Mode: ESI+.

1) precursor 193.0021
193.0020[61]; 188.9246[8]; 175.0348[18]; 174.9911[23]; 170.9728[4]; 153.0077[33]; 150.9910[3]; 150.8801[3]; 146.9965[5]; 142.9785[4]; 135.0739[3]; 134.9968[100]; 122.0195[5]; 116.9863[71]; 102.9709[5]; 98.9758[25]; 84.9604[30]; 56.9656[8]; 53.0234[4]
Likely metal adduct ion. It comes off at 186 s.

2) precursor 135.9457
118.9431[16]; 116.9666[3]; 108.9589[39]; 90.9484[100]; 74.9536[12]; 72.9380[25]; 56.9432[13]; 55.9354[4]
Likely inorganic or metal-containing ion. It comes off at 187 s.

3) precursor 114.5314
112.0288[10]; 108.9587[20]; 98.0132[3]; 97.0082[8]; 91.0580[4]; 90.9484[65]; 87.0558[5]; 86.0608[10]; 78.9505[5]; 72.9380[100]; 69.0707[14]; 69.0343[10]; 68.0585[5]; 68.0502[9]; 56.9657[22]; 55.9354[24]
Not annotated. It comes off at 188 s.

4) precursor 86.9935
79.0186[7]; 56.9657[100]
Likely inorganic or metal-containing ion. It comes off at 188 s.

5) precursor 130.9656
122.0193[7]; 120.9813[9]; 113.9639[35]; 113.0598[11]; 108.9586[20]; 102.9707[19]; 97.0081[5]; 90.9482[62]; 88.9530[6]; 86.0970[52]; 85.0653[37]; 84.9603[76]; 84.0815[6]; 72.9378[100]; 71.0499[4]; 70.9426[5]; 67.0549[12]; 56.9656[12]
Likely inorganic or metal-containing ion. It comes off at 189 s.

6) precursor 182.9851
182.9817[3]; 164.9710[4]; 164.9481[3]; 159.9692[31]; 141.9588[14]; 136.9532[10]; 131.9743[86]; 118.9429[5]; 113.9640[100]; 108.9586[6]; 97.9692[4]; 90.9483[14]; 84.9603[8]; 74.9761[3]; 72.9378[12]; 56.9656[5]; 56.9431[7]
Likely inorganic or metal-containing ion. It comes off at 189 s.

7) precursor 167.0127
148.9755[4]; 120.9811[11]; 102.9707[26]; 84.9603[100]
Likely inorganic or metal-containing ion. It comes off at 189 s.

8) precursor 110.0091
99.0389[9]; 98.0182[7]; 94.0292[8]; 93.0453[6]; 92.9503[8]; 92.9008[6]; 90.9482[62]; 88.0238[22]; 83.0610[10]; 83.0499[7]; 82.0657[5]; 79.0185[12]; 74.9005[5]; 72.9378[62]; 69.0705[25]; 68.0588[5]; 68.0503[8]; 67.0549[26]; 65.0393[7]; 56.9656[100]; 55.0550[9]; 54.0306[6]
Unknown. It comes off at 190 s.

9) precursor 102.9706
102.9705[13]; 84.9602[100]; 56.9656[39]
Likely inorganic or metal-containing ion. It comes off at 190 s.

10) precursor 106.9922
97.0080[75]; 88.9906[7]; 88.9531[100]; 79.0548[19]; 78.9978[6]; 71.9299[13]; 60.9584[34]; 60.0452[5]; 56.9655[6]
No annotation. It comes off at 190 s.

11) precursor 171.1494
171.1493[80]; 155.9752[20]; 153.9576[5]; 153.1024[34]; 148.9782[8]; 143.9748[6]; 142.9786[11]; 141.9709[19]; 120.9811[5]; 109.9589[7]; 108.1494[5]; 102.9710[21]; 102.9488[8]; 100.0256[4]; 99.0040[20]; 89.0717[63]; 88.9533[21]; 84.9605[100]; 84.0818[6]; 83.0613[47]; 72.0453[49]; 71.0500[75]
Tentative composition C9H19N2O+. A better scan would help confirm this. It comes off at 191 s.

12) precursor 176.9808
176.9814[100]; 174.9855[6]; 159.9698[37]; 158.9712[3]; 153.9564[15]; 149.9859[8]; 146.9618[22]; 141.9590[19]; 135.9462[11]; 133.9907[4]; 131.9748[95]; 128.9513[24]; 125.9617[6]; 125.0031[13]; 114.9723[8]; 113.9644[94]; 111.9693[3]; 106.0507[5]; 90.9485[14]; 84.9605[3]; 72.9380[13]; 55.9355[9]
Likely inorganic or metal-containing ion. It comes off at 191 s.

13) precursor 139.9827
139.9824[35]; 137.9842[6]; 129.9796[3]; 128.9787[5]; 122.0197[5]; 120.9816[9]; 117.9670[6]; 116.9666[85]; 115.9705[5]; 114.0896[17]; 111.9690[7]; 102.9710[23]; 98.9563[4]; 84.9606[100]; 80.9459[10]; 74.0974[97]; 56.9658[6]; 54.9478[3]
Likely inorganic or metal-containing ion. It comes off at 192 s.

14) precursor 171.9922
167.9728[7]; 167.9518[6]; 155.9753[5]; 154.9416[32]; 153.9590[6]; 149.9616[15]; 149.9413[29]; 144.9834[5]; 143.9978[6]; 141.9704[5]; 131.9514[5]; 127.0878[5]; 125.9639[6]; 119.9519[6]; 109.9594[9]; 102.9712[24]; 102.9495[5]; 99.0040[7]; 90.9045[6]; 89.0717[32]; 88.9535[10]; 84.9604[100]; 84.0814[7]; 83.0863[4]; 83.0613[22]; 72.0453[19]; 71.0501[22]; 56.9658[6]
Likely inorganic or metal-containing ion. It comes off at 192 s.

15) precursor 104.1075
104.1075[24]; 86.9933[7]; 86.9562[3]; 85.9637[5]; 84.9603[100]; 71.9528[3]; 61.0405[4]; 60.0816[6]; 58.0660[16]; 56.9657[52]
Tentative composition C5H14NO+. Much of the strong signal is not assigned to this ion. It comes off at 194 s.

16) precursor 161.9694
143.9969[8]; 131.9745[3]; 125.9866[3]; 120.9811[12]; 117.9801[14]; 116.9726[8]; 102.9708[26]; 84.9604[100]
Likely inorganic or metal-containing ion. It comes off at 195 s.

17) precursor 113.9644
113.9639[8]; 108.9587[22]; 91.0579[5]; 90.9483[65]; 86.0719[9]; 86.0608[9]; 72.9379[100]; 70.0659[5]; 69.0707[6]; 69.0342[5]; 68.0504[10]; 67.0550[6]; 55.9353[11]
Probably not a sample metabolite as such: iron adduct ion, FeC2H4NO+. It comes off at 196 s.

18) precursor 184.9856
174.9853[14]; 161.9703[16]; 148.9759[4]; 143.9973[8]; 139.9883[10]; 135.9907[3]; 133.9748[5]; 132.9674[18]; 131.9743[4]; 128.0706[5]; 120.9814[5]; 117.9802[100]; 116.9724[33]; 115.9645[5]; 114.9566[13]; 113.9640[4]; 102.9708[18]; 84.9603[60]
Likely inorganic or metal-containing ion. It comes off at 197 s.

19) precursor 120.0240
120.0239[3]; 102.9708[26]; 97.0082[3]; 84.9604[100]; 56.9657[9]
Likely inorganic or metal-containing ion. It comes off at 197 s.

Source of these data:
Species: Equus caballus
Health: equine metabolic syndrome
Material: blood plasma
Method: dd-MS2 acquisition
Project: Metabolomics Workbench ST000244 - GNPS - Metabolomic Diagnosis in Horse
